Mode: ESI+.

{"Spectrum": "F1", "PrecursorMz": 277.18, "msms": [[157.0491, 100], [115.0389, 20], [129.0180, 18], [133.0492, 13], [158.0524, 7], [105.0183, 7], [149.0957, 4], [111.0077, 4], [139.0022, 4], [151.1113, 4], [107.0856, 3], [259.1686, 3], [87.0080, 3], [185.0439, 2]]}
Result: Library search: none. No confident formula. Fragments with one fitting formula: 115.0389 C5H7O3+. Retention time: 46.2 min.

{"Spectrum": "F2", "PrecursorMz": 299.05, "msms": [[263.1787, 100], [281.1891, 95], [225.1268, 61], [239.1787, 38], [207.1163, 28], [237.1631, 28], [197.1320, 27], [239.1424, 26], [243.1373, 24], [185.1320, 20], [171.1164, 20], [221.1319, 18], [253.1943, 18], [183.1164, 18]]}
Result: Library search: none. No confident formula. Retention time: 46.1 min.

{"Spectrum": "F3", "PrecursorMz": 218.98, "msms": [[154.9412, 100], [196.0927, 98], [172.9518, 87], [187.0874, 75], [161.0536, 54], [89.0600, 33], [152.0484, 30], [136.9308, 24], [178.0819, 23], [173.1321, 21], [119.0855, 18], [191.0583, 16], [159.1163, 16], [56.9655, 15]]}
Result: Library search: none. No confident formula. Retention time: 46.3 min.

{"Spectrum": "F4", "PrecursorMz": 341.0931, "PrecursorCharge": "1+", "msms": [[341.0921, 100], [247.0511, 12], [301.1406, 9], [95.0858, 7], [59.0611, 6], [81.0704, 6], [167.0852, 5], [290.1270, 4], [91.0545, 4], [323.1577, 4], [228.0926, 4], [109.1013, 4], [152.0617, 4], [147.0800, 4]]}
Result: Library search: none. No confident formula. Fragments with one fitting formula: 147.0800 C10H11O+, 109.1013 C8H13+, 95.0858 C7H11+, 91.0545 C7H7+. Retention time: 46.1 min.

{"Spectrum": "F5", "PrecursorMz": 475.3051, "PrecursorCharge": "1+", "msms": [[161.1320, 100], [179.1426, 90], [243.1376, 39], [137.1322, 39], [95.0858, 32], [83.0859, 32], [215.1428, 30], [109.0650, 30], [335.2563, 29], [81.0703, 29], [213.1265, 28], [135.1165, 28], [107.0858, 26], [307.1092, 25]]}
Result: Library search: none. No confident formula. Fragments with one fitting formula: 161.1320 C12H17+, 137.1322 C10H17+, 135.1165 C10H15+, 109.0650 C7H9O+, 107.0858 C8H11+, 95.0858 C7H11+. Retention time: 46.1 min.

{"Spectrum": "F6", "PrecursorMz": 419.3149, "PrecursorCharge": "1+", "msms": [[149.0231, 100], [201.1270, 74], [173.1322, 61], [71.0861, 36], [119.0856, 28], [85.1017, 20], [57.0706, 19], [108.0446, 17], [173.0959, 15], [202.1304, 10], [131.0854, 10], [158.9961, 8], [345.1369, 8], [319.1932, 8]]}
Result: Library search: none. No confident formula. Fragments with one fitting formula: 173.1322 C13H17+, 131.0854 C10H11+, 119.0856 C9H11+, 108.0446 C6H6NO+. Retention time: 46.3 min.

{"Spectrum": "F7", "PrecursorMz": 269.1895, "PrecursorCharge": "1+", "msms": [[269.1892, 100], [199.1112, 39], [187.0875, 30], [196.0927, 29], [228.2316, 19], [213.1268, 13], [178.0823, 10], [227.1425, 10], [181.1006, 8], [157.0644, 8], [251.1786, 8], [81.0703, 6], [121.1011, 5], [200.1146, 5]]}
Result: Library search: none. No confident formula. Retention time: 46.0 min.

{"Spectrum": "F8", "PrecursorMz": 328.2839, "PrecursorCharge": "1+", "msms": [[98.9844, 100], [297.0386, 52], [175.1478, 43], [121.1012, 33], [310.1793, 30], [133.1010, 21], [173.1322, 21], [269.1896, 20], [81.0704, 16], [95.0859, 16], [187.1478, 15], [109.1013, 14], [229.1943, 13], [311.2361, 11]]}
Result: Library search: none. No confident formula. Fragments with one fitting formula: 109.1013 C8H13+, 95.0859 C7H11+. Retention time: 46.0 min.

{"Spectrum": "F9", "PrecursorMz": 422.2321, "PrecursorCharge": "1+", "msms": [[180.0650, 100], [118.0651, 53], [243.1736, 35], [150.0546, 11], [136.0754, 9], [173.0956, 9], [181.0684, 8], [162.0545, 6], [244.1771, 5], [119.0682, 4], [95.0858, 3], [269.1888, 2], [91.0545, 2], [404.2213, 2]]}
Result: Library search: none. No confident formula. Fragments with one fitting formula: 136.0754 C8H10NO+, 118.0651 C8H8N+. Retention time: 46.1 min.

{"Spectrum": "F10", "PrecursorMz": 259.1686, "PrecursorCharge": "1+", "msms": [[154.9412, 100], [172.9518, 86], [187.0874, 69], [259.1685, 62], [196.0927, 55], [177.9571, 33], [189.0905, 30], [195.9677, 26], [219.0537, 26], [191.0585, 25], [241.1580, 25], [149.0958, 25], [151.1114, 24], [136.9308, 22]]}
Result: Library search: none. No confident formula. Fragments with one fitting formula: 151.1114 C10H15O+, 149.0958 C10H13O+. Retention time: 46.1 min.

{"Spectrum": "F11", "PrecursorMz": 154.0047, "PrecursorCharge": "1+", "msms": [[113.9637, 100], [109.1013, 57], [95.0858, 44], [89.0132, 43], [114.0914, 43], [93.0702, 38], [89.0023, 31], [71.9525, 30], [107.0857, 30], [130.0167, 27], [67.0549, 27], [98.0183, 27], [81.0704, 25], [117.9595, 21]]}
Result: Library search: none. No confident formula. Retention time: 46.1 min.

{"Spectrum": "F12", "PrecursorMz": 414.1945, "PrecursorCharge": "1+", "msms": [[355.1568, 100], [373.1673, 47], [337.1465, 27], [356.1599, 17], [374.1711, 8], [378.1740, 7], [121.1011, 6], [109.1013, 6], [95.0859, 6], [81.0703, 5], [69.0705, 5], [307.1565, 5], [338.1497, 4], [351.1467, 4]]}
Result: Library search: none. No confident formula. Fragments with one fitting formula: 109.1013 C8H13+, 95.0859 C7H11+. Retention time: 46.1 min.

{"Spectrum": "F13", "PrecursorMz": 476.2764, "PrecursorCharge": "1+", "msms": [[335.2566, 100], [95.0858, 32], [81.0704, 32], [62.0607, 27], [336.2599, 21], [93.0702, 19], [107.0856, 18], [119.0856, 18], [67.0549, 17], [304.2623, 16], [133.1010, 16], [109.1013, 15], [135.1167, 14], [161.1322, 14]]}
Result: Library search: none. No confident formula. Fragments with one fitting formula: 161.1322 C12H17+, 135.1167 C10H15+, 133.1010 C10H13+, 119.0856 C9H11+, 109.1013 C8H13+, 107.0856 C8H11+, 95.0858 C7H11+, 93.0702 C7H9+. Retention time: 46.3 min.

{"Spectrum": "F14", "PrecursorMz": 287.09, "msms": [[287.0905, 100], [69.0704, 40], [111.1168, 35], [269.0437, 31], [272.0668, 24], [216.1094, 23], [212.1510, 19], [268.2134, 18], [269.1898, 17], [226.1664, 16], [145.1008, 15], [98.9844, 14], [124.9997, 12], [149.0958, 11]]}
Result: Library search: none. No confident formula. Fragments with one fitting formula: 149.0958 C10H13O+, 145.1008 C11H13+. Retention time: 46.1 min.

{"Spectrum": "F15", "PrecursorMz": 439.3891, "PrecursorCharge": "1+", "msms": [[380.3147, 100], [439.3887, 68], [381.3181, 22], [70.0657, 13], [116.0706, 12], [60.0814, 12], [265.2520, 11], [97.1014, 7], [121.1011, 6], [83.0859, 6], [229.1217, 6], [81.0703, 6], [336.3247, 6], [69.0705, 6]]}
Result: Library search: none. No confident formula. Fragments with one fitting formula: 116.0706 C5H10NO2+, 97.1014 C7H13+. Retention time: 46.1 min.

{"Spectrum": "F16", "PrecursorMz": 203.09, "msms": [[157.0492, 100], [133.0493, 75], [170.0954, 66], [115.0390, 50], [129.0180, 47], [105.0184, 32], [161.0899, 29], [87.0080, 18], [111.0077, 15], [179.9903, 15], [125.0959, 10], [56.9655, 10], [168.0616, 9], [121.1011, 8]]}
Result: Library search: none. No confident formula. Fragments with one fitting formula: 157.0492 C7H9O4+, 133.0493 C5H9O4+, 129.0180 C5H5O4+, 125.0959 C8H13O+, 115.0390 C5H7O3+, 105.0184 C3H5O4+. Retention time: 46.1 min.

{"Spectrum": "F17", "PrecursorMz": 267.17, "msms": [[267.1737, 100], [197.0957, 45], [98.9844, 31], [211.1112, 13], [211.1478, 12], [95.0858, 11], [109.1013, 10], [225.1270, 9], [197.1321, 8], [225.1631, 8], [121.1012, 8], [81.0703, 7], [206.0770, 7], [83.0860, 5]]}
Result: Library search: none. No confident formula. Fragments with one fitting formula: 109.1013 C8H13+, 95.0858 C7H11+. Retention time: 46.1 min.

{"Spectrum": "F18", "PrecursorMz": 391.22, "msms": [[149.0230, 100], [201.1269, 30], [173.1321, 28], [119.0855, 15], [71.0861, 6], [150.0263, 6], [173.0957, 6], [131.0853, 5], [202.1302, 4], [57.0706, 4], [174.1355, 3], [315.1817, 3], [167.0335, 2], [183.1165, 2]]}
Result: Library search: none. No confident formula. Fragments with one fitting formula: 173.1321 C13H17+, 119.0855 C9H11+. Retention time: 46.3 min.

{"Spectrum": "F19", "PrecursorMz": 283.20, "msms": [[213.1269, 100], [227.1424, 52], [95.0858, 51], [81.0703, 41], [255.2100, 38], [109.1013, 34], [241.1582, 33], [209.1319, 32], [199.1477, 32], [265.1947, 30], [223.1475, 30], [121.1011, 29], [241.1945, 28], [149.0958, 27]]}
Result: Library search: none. No confident formula. Fragments with one fitting formula: 149.0958 C10H13O+, 109.1013 C8H13+, 95.0858 C7H11+. Retention time: 46.2 min.

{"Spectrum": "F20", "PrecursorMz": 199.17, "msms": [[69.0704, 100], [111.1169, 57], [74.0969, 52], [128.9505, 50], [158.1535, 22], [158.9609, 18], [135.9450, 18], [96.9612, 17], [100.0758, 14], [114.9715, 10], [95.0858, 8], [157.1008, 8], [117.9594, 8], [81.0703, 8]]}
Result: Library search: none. No confident formula. Fragments with one fitting formula: 111.1169 C8H15+, 95.0858 C7H11+. Retention time: 46.0 min.

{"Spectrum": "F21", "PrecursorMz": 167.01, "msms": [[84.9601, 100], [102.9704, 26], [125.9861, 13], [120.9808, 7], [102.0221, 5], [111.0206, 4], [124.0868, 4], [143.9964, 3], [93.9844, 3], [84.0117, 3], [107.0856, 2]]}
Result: Likely calcium adduct ion: CaC3H8N2O2Na+. Confidence 0.86. Retention time: 46.1 min.

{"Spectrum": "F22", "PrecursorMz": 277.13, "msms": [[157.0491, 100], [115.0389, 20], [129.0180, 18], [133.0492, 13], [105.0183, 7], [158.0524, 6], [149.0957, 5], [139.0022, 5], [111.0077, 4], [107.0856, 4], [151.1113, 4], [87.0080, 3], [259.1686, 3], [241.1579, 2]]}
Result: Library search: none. No confident formula. Fragments with one fitting formula: 115.0389 C5H7O3+, 105.0183 C3H5O4+. Retention time: 46.2 min.

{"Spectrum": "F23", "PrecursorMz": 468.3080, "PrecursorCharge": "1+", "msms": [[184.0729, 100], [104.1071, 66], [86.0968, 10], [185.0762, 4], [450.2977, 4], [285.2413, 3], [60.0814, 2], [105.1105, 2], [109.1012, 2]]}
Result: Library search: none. No confident formula. Fragments with one fitting formula: 104.1071 C5H14NO+, 86.0968 C5H12N+. Retention time: 46.2 min.

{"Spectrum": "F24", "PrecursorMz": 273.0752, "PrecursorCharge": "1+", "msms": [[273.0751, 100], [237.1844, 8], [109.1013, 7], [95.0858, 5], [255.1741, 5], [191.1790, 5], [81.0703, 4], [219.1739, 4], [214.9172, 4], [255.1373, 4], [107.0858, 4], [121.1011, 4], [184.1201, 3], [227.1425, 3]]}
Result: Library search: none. No confident formula. Fragments with one fitting formula: 107.0858 C8H11+, 95.0858 C7H11+. Retention time: 46.3 min.

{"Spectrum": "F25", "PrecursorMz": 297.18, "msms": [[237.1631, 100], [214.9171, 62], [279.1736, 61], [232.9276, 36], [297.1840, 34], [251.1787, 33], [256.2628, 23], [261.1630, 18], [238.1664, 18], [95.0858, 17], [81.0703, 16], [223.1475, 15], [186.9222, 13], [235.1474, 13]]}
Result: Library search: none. No confident formula. Fragments with one fitting formula: 95.0858 C7H11+. Retention time: 46.2 min.

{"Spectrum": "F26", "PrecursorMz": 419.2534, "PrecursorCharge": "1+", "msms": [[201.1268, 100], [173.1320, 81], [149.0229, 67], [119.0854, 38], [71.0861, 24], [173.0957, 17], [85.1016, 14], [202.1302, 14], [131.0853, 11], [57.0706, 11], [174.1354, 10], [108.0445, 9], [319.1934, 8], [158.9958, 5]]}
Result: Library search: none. No confident formula. Fragments with one fitting formula: 173.1320 C13H17+, 131.0853 C10H11+, 119.0854 C9H11+, 108.0445 C6H6NO+. Retention time: 46.3 min.

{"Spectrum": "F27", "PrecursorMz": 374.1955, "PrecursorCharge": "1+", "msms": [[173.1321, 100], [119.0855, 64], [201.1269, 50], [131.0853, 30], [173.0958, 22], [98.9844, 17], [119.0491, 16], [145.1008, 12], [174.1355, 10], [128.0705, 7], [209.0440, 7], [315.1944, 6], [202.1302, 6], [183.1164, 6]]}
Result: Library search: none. No confident formula. Fragments with one fitting formula: 173.1321 C13H17+, 145.1008 C11H13+, 131.0853 C10H11+, 128.0705 C6H10NO2+, 119.0855 C9H11+. Retention time: 46.3 min.

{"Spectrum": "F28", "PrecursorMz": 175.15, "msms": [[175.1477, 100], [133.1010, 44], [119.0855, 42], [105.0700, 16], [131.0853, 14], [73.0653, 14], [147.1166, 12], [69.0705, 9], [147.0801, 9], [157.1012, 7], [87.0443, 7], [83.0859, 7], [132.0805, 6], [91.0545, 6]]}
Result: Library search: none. No confident formula. Fragments with one fitting formula: 119.0855 C9H11+, 105.0700 C8H9+, 91.0545 C7H7+. Retention time: 46.0 min.

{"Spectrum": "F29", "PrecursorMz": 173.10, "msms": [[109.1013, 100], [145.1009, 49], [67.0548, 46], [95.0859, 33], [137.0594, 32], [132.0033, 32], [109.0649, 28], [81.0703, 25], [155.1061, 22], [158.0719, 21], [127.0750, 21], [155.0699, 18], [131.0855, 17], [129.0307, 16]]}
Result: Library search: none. No confident formula. Fragments with one fitting formula: 109.1013 C8H13+, 95.0859 C7H11+. Retention time: 46.1 min.

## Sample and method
Species: Aspergillus wentii
Acquired on: Q Exactive
Study design: Fungal artificial chromosome mass spectrometry (FAC-MS) study in which Aspergillus species extracts are used to detect metabolites from heterologously expressed biosynthetic gene clusters. Runs cover A. aculeatus, A. terreus and A. wentii, four each.
Dataset: FAC-MS A terreus
